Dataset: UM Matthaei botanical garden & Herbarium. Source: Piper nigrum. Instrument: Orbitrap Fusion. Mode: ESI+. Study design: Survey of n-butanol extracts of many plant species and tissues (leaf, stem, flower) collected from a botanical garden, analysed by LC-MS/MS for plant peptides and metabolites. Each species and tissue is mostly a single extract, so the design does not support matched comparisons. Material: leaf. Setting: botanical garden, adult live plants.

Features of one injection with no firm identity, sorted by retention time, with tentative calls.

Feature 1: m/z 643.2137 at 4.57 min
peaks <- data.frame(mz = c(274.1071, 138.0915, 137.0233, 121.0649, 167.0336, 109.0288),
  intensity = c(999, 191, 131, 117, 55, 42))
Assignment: Tentative composition C31H35N2O13+. This ion alone may not settle the call.
Peaks:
- m/z 274.1071 C15H16NO4+
- m/z 167.0336 C8H7O4+
- m/z 138.0915 C8H12NO+
- m/z 137.0233 C7H5O3+
- m/z 121.0649 C8H9O+
- m/z 109.0288 C6H5O2+

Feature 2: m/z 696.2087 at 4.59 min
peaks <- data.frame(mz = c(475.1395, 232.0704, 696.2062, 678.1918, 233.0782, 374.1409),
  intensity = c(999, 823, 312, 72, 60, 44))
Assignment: Tentative composition C33H39NNaO12S+. This ion alone may not settle the call.
Peaks:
- m/z 696.2062 C33H39NNaO12S+ precursor
- m/z 233.0782 C11H14NaO4+
- m/z 232.0704 C11H13NaO4+•

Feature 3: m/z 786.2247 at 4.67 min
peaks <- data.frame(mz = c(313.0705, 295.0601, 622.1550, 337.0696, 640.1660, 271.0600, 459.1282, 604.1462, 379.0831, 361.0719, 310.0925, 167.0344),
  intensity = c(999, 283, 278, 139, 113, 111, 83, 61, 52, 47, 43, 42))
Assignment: Ion C37H40NO18+, likely [M+H]+ of C37H39NO18; structure open.
Peaks:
- m/z 640.1660 C31H30NO14+
- m/z 622.1550 C31H28NO13+
- m/z 604.1462 C31H26NO12+
- m/z 459.1282 C23H23O10+
- m/z 379.0831 C21H15O7+
- m/z 361.0719 C21H13O6+
- m/z 337.0696 C19H13O6+
- m/z 313.0705 C17H13O6+
- m/z 310.0925 C14H16NO7+
- m/z 295.0601 C17H11O5+
- m/z 271.0600 C15H11O5+
- m/z 167.0344 C8H7O4+

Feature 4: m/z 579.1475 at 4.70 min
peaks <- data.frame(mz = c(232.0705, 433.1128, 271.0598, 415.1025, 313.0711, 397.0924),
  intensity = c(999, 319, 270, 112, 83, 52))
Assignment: Tentative composition C30H27O12+. This scan alone may not settle the call. Some main peaks are unassigned, so the spectrum may be mixed.

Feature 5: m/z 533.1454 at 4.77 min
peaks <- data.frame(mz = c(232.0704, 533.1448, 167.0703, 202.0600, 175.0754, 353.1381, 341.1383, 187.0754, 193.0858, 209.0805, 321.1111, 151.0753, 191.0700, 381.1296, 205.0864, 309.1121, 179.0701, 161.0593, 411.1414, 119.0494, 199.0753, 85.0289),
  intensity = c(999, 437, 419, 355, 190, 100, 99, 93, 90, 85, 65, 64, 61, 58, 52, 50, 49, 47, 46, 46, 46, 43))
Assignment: Tentative composition C24H30NaO10S+.
Peaks:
- m/z 533.1448 C24H30NaO10S+ precursor
- m/z 411.1414 C21H24NaO7+
- m/z 381.1296 C20H22NaO6+
- m/z 321.1111 C18H18NaO4+
- m/z 232.0704 C11H13NaO4+•
- m/z 209.0805 C11H13O4+
- m/z 205.0864 C12H13O3+
- m/z 202.0600 C10H11NaO3+•
- m/z 199.0753 C13H11O2+
- m/z 193.0858 C11H13O3+
- m/z 191.0700 C11H11O3+
- m/z 187.0754 C12H11O2+
- m/z 179.0701 C10H11O3+
- m/z 175.0754 C11H11O2+
- m/z 167.0703 C9H11O3+
- m/z 161.0593 C10H9O2+
- m/z 151.0753 C9H11O2+
- m/z 119.0494 C8H7O+
- m/z 85.0289 C4H5O2+

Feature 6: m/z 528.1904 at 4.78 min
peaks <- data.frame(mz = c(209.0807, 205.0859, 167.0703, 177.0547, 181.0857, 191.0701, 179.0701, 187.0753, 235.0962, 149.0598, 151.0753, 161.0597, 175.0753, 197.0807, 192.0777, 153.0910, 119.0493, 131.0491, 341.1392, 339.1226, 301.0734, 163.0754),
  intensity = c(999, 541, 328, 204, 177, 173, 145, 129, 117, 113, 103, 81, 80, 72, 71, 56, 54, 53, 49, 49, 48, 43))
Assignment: Tentative composition C24H34NO10S+.
Peaks:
- m/z 341.1392 C20H21O5+
- m/z 301.0734 C13H17O6S+
- m/z 235.0962 C13H15O4+
- m/z 209.0807 C11H13O4+
- m/z 205.0859 C12H13O3+
- m/z 197.0807 C10H13O4+
- m/z 191.0701 C11H11O3+
- m/z 187.0753 C12H11O2+
- m/z 181.0857 C10H13O3+
- m/z 179.0701 C10H11O3+
- m/z 177.0547 C10H9O3+
- m/z 175.0753 C11H11O2+
- m/z 167.0703 C9H11O3+
- m/z 163.0754 C10H11O2+
- m/z 161.0597 C10H9O2+
- m/z 153.0910 C9H13O2+
- m/z 151.0753 C9H11O2+
- m/z 149.0598 C9H9O2+
- m/z 131.0491 C9H7O+
- m/z 119.0493 C8H7O+

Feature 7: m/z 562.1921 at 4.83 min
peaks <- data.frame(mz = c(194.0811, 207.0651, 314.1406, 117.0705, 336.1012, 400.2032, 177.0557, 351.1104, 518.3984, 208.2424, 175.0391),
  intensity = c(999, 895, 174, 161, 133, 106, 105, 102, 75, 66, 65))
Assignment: Tentative composition C27H32NO12+.
Peaks:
- m/z 351.1104 C20H17NO5+•
- m/z 336.1012 C20H16O5+•
- m/z 314.1406 C18H20NO4+
- m/z 207.0651 C11H11O4+
- m/z 194.0811 C10H12NO3+
- m/z 177.0557 C10H9O3+
- m/z 175.0391 C10H7O3+
- m/z 117.0705 C9H9+

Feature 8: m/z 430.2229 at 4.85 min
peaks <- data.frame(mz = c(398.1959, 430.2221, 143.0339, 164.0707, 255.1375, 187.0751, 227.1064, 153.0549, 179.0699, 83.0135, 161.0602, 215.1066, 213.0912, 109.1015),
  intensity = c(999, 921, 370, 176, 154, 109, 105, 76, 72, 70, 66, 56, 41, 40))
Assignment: Tentative composition C24H32NO6+.
Peaks:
- m/z 430.2221 C24H32NO6+ precursor
- m/z 398.1959 C23H28NO5+ (loss of CH4O)
- m/z 255.1375 C17H19O2+
- m/z 227.1064 C15H15O2+
- m/z 215.1066 C14H15O2+
- m/z 213.0912 C14H13O2+
- m/z 187.0751 C12H11O2+
- m/z 179.0699 C10H11O3+
- m/z 164.0707 C9H10NO2+
- m/z 161.0602 C10H9O2+
- m/z 153.0549 C8H9O3+
- m/z 143.0339 C6H7O4+
- m/z 109.1015 C8H13+
- m/z 83.0135 C4H3O2+

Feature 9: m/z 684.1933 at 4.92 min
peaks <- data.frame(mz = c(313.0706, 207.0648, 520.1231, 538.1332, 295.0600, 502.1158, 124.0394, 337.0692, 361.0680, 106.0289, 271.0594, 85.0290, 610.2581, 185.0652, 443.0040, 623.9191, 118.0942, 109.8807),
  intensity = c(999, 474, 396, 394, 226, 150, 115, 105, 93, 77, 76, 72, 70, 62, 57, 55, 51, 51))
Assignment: Neutral losses: C6H10O4 to 538.1332. Small ions: 85.0290 C4H5O2+.

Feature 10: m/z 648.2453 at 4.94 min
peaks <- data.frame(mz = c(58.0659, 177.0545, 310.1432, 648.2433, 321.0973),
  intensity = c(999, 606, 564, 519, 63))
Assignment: Ranked ion formulas (unconfirmed): C35H38NO11+ (score 0.41, explains 97%). Small ions: 58.0659 C3H8N+.

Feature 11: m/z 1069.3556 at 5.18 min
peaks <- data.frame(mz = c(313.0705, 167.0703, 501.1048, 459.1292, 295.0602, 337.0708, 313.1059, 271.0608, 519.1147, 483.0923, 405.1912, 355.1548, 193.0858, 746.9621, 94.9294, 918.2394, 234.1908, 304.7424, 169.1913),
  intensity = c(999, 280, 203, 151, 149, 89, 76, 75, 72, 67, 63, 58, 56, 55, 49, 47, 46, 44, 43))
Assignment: Tentative composition C52H61O24+.
Peaks:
- m/z 519.1147 C24H23O13+
- m/z 501.1048 C24H21O12+
- m/z 483.0923 C24H19O11+
- m/z 459.1292 C23H23O10+
- m/z 405.1912 C22H29O7+
- m/z 355.1548 C21H23O5+
- m/z 337.0708 C19H13O6+
- m/z 313.1059 C18H17O5+
- m/z 313.0705 C17H13O6+
- m/z 295.0602 C17H11O5+
- m/z 271.0608 C15H11O5+
- m/z 193.0858 C11H13O3+
- m/z 167.0703 C9H11O3+

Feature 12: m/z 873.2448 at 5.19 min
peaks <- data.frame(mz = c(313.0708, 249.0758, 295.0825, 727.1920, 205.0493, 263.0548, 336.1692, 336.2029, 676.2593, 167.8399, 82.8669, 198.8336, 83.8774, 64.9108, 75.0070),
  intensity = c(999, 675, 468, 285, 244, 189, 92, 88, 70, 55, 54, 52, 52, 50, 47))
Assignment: Tentative composition C39H46NaO21+. This ion alone may not settle the call.
Peaks:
- m/z 313.0708 C17H13O6+
- m/z 295.0825 C14H15O7+
- m/z 263.0548 C13H11O6+
- m/z 249.0758 C13H13O5+
- m/z 205.0493 C11H9O4+
- m/z 75.0070 C2H3O3+

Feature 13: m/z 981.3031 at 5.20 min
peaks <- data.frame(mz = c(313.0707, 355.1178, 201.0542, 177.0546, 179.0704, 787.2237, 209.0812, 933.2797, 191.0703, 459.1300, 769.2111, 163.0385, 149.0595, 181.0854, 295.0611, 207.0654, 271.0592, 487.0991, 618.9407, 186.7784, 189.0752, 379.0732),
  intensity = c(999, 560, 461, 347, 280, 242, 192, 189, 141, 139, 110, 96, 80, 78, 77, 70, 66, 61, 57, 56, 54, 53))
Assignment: Tentative composition C48H53O22+.
Peaks:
- m/z 933.2797 C47H49O20+ (loss of CH4O2)
- m/z 787.2237 C41H39O16+
- m/z 769.2111 C41H37O15+
- m/z 459.1300 C23H23O10+
- m/z 379.0732 C10H19O15+
- m/z 355.1178 C20H19O6+
- m/z 313.0707 C17H13O6+
- m/z 295.0611 C17H11O5+
- m/z 271.0592 C15H11O5+
- m/z 209.0812 C11H13O4+
- m/z 207.0654 C11H11O4+
- m/z 201.0542 C12H9O3+
- m/z 191.0703 C11H11O3+
- m/z 189.0752 C8H13O5+
- m/z 181.0854 C10H13O3+
- m/z 179.0704 C10H11O3+
- m/z 177.0546 C10H9O3+
- m/z 163.0385 C9H7O3+
- m/z 149.0595 C9H9O2+

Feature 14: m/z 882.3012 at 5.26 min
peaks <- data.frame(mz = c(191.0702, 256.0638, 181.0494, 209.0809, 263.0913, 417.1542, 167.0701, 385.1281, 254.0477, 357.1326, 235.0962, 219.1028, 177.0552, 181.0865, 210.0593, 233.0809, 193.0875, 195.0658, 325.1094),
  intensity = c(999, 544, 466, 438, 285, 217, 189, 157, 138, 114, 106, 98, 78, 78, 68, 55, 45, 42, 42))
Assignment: Tentative composition C40H52NO21+. This scan alone may not settle the call.
Peaks:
- m/z 417.1542 C22H25O8+
- m/z 385.1281 C21H21O7+
- m/z 357.1326 C20H21O6+
- m/z 263.0913 C14H15O5+
- m/z 235.0962 C13H15O4+
- m/z 233.0809 C13H13O4+
- m/z 219.1028 C13H15O3+
- m/z 209.0809 C11H13O4+
- m/z 195.0658 C10H11O4+
- m/z 191.0702 C11H11O3+
- m/z 181.0865 C10H13O3+
- m/z 181.0494 C9H9O4+
- m/z 177.0552 C10H9O3+
- m/z 167.0701 C9H11O3+

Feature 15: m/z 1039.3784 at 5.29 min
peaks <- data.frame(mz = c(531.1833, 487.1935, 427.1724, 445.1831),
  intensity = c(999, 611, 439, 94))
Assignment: Ion C50H64NaO22+, likely [2M+Na]+ of C25H32O11; structure open. Class: Dibenzylbutane lignans. This ion alone may not settle the call.
Peaks:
- m/z 445.1831 C22H30NaO8+
- m/z 427.1724 C22H28NaO7+

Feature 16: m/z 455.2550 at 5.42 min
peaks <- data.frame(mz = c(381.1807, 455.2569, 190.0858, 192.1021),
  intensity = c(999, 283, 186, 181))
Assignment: Ion C26H35N2O5+, likely [M+H]+ of C26H34N2O5; structure open. This scan alone may not settle the call.
Peaks:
- m/z 455.2569 C26H35N2O5+ precursor
- m/z 381.1807 C22H25N2O4+ (loss of C4H10O)
- m/z 192.1021 C11H14NO2+
- m/z 190.0858 C11H12NO2+

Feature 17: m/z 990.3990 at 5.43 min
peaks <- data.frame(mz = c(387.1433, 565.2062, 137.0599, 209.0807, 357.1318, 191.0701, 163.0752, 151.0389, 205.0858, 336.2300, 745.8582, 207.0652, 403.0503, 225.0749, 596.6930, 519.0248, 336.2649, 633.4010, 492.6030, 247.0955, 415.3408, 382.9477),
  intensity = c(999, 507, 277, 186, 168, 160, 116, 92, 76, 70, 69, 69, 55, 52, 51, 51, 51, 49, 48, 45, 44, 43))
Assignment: Ion C48H64NO21+, likely [M+NH4]+ of C48H60O21; structure open.
Peaks:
- m/z 633.4010 C36H57O9+
- m/z 565.2062 C31H33O10+
- m/z 519.0248 C18H15O18+
- m/z 415.3408 C24H47O5+
- m/z 403.0503 C15H15O13+
- m/z 387.1433 C21H23O7+
- m/z 209.0807 C11H13O4+
- m/z 207.0652 C11H11O4+
- m/z 205.0858 C12H13O3+
- m/z 191.0701 C11H11O3+
- m/z 163.0752 C10H11O2+
- m/z 151.0389 C8H7O3+
- m/z 137.0599 C8H9O2+

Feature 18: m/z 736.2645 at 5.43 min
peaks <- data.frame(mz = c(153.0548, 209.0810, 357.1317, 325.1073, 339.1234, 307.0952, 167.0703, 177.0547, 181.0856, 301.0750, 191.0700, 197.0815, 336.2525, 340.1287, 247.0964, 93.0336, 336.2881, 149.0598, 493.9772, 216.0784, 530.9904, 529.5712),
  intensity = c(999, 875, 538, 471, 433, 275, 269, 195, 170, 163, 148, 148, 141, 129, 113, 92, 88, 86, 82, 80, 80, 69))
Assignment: Ranked ion formulas (unconfirmed): C29H47NNaO19+ (score 0.10, explains 100%). Small ions: 153.0548 C8H9O3+, 93.0336 C6H5O+.

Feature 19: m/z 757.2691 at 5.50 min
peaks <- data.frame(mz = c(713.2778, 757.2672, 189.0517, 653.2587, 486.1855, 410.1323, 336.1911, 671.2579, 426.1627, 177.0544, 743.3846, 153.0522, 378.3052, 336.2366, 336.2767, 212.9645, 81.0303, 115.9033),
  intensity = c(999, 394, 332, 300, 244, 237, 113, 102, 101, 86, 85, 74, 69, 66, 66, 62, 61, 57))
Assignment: Tentative composition C36H46NaO16+.
Peaks:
- m/z 757.2672 C36H46NaO16+ precursor
- m/z 713.2778 C35H46NaO14+ (loss of CO2)
- m/z 671.2579 C31H43O16+ (loss of C5H3Na)
- m/z 486.1855 C24H31NaO9+•
- m/z 189.0517 C9H10NaO3+
- m/z 177.0544 C10H9O3+
- m/z 153.0522 C6H10NaO3+
- m/z 81.0303 C3H6NaO+

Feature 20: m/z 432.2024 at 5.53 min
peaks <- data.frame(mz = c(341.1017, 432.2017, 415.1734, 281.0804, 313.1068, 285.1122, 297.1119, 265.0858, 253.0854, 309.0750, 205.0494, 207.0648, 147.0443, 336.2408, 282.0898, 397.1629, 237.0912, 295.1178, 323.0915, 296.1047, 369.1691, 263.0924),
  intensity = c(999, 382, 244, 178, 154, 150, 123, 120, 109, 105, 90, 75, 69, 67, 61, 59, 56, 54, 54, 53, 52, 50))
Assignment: Tentative composition C23H30NO7+. Some main peaks are unassigned, so the spectrum may be mixed.

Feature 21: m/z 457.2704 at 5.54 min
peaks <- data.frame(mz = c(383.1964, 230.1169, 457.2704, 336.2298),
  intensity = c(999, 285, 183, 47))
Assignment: Tentative composition C26H37N2O5+. This scan alone may not settle the call.
Peaks:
- m/z 457.2704 C26H37N2O5+ precursor
- m/z 383.1964 C22H27N2O4+ (loss of C4H10O)
- m/z 230.1169 C14H16NO2+

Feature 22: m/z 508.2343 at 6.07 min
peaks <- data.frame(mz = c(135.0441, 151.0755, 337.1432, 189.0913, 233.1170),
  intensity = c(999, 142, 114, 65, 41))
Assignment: Ranked ion formulas (unconfirmed): C29H34NO7+ (score 0.73, explains 79%); C24H39NNaO7S+ (score 0.16, explains 82%). If right, neutral C29H33NO7, [M+H]+. If C29H34NO7+: fragment formulas: 337.1432 C21H21O4+, 233.1170 C14H17O3+, 189.0913 C12H13O2+, 151.0755 C9H11O2+, 135.0441 C8H7O2+.
